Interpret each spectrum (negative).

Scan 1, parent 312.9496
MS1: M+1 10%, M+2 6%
78.960 100 O3P-
96.968 24 H2O4P-
101.035 3
125.040 3
138.987 6 C2H3O7-
143.050 3
148.970 6
198.913 3
211.002 85 C5H8O7P-
312.948 73 precursor
Assignment: C5H8NaO10P2-; most likely C5H10O10P2 as [M+Na-2H]-. No structure assigned. Another ion of the same compound would help confirm this. (p = 0.81). Observed at 7.9 min.

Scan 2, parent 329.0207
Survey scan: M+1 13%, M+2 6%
74.030 4
78.960 52 O3P-
96.971 100 H2O4P-
100.008 7
109.039 10
123.054 5
148.965 12
153.068 5
185.059 8
211.000 7
Assignment: C8H14N2O8PS-; most likely C8H15N2O8PS as [M-H]-. No structure assigned. Likely class: Carboxylic acids and derivatives. (p = 0.87). Observed at 7.9 min.
Candidates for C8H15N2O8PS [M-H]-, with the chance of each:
O=C(O)CNC(=O)C(CS)NC(=O)CCOP(=O)(O)O (in silico) (0.16)
something else (0.84)

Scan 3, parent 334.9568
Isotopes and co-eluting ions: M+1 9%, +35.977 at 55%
78.958 100 O3P-
148.960 3
166.973 13
Assignment: Ion formula probably C6H9O12P2-. (p = 0.86). Observed at 7.9 min.
Candidates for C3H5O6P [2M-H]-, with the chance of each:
Phosphoenolpyruvate, C=C(OP(=O)(O)O)C(=O)O (0.28)
O=P12OC(CO)C(O)(O1)O2 (0.05)
(1-hydroxy-3-oxoprop-1-en-2-yl) dihydrogen phosphate, O=CC(=CO)OP(=O)(O)O (0.04)
CC1(O)OP2(=O)OC1(O)O2 (0.03)
something else (0.60)

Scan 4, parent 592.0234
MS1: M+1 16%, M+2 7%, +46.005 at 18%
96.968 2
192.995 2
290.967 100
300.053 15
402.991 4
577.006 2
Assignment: Likely inorganic or metal-containing ion. (p = 0.80). Observed at 7.9 min.

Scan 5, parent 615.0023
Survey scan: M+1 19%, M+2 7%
96.968 3
192.989 3
268.023 3
290.964 100
291.972 3
300.046 4 C8H15NO9P-
312.953 3
323.028 25
324.026 3
346.044 3
Assignment: Ion formula probably C14H22N2O19P3-. Likely class: Pyrimidine nucleotides. (p = 0.89). Observed at 7.9 min.

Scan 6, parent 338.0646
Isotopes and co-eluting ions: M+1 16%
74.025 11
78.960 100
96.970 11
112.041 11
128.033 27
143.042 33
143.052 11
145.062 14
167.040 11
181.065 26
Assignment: Ion formula probably C10H16N3O8S-. A better scan would help confirm this. Observed at 7.9 min.

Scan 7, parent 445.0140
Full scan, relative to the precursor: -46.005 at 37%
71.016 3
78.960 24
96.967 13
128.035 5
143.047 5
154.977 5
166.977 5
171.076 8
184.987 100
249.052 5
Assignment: Likely inorganic or metal-containing ion. (p = 0.80). Observed at 7.9 min.

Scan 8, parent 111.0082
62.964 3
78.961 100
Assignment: C5H3O3-; most likely C5H4O3 as [M-H]-. No structure assigned. Much of the strong signal is not assigned to this ion. Observed at 7.9 min.

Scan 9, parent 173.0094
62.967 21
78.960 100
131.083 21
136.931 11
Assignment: Likely inorganic or metal-containing ion. (p = 0.65). Observed at 7.9 min.

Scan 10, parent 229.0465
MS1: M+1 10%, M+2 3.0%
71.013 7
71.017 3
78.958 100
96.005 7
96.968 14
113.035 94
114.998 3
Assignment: Ion formula C8H9N2O6-; adduct and structure open. May be an in-source fragment. Much of the strong signal is not assigned to this ion. Observed at 7.9 min.

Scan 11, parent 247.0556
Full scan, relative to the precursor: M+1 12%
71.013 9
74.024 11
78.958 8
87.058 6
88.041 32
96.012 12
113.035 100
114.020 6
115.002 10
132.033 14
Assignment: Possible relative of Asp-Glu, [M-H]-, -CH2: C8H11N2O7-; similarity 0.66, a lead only. Candidate ion formulas, none certain: C8H11N2O7-, score 0.25; C12H11N2O2S-, score 0.12. Fragments with one fitting formula: 115.002 C4H3O4-, 114.020 C4H4NO3-, 88.041 C3H6NO2-, 74.024 C2H4NO2-, 71.013 C3H3O2-. Observed at 7.9 min.

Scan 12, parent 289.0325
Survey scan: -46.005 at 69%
62.968 4
78.961 37
88.039 18
96.970 100 H2O4P-
101.025 4 C4H5O3-
113.031 19
114.025 4
115.007 4
131.046 4
132.031 9
Assignment: Ion formula C7H14O10P-; adduct and structure open. A better scan would help confirm this. (p = 0.98). Observed at 7.9 min.

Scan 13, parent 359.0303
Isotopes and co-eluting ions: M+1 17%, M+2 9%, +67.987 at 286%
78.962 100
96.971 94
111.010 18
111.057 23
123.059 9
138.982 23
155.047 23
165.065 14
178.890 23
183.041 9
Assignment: Likely inorganic or metal-containing ion. (p = 0.80). Observed at 7.9 min.

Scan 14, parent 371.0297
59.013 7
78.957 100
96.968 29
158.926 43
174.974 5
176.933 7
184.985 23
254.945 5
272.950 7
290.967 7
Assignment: Likely inorganic or metal-containing ion. (p = 0.80) The spectrum may be mixed. Observed at 7.9 min.

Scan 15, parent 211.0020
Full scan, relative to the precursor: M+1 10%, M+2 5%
67.018 5 C4H3O-
73.027 5
78.961 43
80.963 5
85.030 20 C4H5O2-
87.011 27
96.975 15
111.008 100 C5H3O3- (loss of H5O4P)
120.965 10
211.002 20 precursor
Assignment: C5H8O7P-; most likely C5H9O7P as [M-H]-. No structure assigned. A better scan would help confirm this. (p = 0.92). Observed at 7.9 min.
Candidates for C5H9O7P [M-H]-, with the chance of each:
O=P1(O)OC2OCC(O)C(O)C2O1 (0.20)
O=P1(O)OC2OC(CO)C(O)C2O1 (0.15)
something else (0.65)

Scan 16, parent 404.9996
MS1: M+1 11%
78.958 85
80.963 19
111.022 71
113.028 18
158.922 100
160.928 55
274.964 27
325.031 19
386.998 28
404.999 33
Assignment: Ion formula probably C9H13N2O12P2-. What was isolated is the M+2 isotope of that ion. Observed at 7.9 min.

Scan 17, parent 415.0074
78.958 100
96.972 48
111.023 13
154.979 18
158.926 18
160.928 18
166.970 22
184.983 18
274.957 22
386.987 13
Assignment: Likely inorganic or metal-containing ion. (p = 0.65) The spectrum may be mixed. Observed at 7.9 min.

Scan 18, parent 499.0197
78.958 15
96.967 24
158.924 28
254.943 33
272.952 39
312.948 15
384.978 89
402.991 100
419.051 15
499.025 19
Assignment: Likely inorganic or metal-containing ion. (p = 0.80). Observed at 7.9 min.

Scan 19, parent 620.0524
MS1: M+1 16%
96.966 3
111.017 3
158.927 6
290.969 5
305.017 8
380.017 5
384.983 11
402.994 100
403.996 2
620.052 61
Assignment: [M-H]- of C17H25N3O18P2; best candidate, uncertain: CC(=O)NC1C(OP(=O)(O)OP(=O)(O)OCC2OC(n3ccc(=O)[nH]c3=O)C(O)C2O)OC(C(=O)O)C(O)C1O. (p = 0.65). Observed at 7.9 min.
Candidates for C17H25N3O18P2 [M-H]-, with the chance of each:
CC(=O)NC1C(OP(=O)(O)OP(=O)(O)OCC2OC(n3ccc(=O)[nH]c3=O)C(O)C2O)OC(C(=O)O)C(O)C1O (0.65)
CC(=O)NC1C(O)OC(C(=O)OP(=O)(O)OP(=O)(O)OCC2OC(n3ccc(=O)[nH]c3=O)C(O)C2O)C(O)C1O (0.07)
COP(=O)(OC1OC(n2ccc(=O)[nH]c2=O)C(O)C1O)OP(=O)(O)OC(=O)C1OC(O)C(NC(C)=O)C(O)C1O (0.04)
something else (0.24)

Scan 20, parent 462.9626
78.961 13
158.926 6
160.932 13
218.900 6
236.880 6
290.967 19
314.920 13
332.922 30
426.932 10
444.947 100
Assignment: Likely inorganic or metal-containing ion. (p = 0.80). Observed at 7.9 min.

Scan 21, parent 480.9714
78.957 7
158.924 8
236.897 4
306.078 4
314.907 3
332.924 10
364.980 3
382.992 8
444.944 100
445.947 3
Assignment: Likely inorganic or metal-containing ion. (p = 0.80). Observed at 7.9 min.

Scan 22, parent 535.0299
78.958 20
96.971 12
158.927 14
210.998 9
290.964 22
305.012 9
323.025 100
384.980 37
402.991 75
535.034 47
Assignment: Losses from the precursor: C5H8O4 to 402.991. Observed at 7.9 min.

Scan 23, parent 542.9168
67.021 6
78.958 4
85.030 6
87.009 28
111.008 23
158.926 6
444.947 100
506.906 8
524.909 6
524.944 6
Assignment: Likely inorganic or metal-containing ion. (p = 0.65). Observed at 7.9 min.

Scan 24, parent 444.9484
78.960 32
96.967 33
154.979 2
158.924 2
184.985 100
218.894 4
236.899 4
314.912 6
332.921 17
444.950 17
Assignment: Likely inorganic or metal-containing ion. A better scan would help confirm this. (p = 0.78) The spectrum may be mixed. Observed at 7.9 min.

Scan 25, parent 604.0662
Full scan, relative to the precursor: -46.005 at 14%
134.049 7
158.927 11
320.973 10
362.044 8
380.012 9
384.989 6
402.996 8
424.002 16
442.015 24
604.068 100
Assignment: Ion formula probably C16H24N5O16P2-. A better scan would help confirm this. (p = 0.87). Observed at 8.0 min.

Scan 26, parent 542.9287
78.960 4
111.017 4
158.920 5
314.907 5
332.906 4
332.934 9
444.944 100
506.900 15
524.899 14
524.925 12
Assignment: Likely inorganic or metal-containing ion. (p = 0.65). Observed at 8.0 min.

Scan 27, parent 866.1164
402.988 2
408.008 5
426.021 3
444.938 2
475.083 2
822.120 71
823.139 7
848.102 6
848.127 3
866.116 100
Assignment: [M-H]- of C25H40N7O19P3S, probably Methylmalonyl-CoA, CC(C(=O)O)C(=O)SCCNC(=O)CCNC(=O)C(O)C(C)(C)COP(=O)(O)OP(=O)(O)OCC1OC(n2cnc3c(N)ncnc32)C(O)C1OP(=O)(O)O. Observed at 8.0 min.

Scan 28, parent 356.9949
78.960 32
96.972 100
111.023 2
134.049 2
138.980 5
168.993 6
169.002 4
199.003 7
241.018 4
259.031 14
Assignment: Candidate ion formulas, none certain: C13H10ClN2O6S-, score 0.23. Observed at 8.0 min.

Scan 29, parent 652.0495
78.957 22
254.981 31
272.959 22
304.980 59
323.000 39
408.019 100
426.020 54
516.987 94
572.071 35
634.037 29 C16H23N5O16P3- (loss of H2O)
Assignment: C16H25N5O17P3-; most likely C16H26N5O17P3 as [M-H]-. No structure assigned. A better scan would help confirm this. (p = 0.87). Observed at 8.0 min.
Candidates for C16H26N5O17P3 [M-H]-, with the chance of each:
COC1OC(COP(=O)(O)OP(=O)(O)OCC2OC(n3cnc4c(N)ncnc43)C(OP(=O)(O)O)C2O)C(O)C1O (in silico) (0.11)
something else (0.89)

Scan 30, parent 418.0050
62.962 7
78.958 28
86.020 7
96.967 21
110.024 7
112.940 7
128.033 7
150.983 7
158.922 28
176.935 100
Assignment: Ion formula probably C9H14N3O12P2-. Much of the strong signal is not assigned to this ion. Observed at 8.0 min.

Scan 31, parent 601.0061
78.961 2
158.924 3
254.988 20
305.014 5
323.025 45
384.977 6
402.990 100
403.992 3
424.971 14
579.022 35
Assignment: [M+Na-2H]- of C15H22N2O18P2; a weak lead is Uridine 5'-diphosphoglucuronic acid, O=C(O)C1OC(OP(=O)(O)OP(=O)(O)OCC2OC(n3ccc(=O)[nH]c3=O)C(O)C2O)C(O)C(O)C1O or something close to it. Another ion of the same compound would help confirm this. (p = 0.70). Observed at 8.0 min.

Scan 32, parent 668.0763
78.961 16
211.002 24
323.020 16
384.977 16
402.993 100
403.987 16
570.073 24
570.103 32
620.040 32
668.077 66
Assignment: Ion formula probably C19H24N7O16P2-. (p = 0.59). Observed at 8.0 min.
Candidates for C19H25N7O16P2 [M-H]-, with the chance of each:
Nc1nc2c(ncn2C2OC(CO)C(OP(=O)(O)OCC3OC(n4ccc(=O)[nH]c4=O)C(O)C3OP(=O)(O)O)C2O)c(=O)[nH]1 (0.34)
Nc1nc2c(ncn2C2OC(COP(=O)(O)OP(=O)(O)OCC3OC(n4ccc(=O)[nH]c4=O)C(O)C3O)C(O)C2O)c(=O)[nH]1 (0.05)
Nc1nc2c(ncn2C2OC(COP(=O)(O)O)C(OP(=O)(O)OCC3OC(n4ccc(=O)[nH]c4=O)C(O)C3O)C2O)c(=O)[nH]1 (0.04)
something else (0.57)

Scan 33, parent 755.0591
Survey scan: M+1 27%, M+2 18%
254.992 10
272.991 5
323.023 15
402.988 59
403.998 5
431.000 5
431.014 13
499.049 13
579.025 100 C15H21N2O18P2-
755.058 73 precursor
Assignment: C21H29N2O24P2-; most likely C21H30N2O24P2 as [M-H]-. No structure assigned. Likely class: Pyrimidine nucleotides. A better scan would help confirm this. (p = 0.86). Observed at 8.0 min.

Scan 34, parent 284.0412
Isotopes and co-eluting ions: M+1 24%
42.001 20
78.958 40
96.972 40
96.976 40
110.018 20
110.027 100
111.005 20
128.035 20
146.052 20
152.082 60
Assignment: Ion formula C11H10NO8-; adduct and structure open. Another ion of the same compound would help confirm this. Much of the strong signal is not assigned to this ion. Observed at 8.1 min.

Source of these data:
Organism: Homo sapiens
Acquired on: ABI Sciex 6600 TripleTOF
Preparation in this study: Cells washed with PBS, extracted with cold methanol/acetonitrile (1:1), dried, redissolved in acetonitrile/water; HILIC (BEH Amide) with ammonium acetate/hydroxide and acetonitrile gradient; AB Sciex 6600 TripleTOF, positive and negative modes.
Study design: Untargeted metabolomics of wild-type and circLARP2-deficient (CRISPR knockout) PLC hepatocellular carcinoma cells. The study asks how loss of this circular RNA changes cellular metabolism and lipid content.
Material: Cultured cells
Strain: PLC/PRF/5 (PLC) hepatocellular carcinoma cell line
Genotype: wild type
Sample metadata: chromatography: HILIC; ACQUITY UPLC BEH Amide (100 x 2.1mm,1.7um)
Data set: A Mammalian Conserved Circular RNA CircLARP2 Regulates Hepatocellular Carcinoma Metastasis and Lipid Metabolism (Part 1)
